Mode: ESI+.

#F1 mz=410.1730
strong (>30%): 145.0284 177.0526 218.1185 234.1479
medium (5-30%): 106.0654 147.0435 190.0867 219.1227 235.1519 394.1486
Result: Fragments with one fitting formula: 106.0654 C7H8N+. Retention time: 130 s.

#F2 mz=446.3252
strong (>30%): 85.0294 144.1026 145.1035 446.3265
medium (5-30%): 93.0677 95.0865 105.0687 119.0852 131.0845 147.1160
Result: Best ion formula, uncertain: C27H44NO4+. Retention time: 228 s.

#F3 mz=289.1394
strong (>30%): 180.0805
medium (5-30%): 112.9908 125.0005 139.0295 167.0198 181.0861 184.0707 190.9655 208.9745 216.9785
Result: Not annotated. Retention time: 257 s.

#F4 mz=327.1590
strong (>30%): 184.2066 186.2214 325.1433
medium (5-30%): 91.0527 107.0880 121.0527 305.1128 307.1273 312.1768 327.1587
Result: Unknown. Retention time: 326 s.

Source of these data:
Sample origin: Mus musculus
MS platform: impact
Run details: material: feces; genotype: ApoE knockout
Data set: ApoE-Knockout Mice Hypoxia Antibiotics
Keywords: Fecal, Mouse, Hypoxia
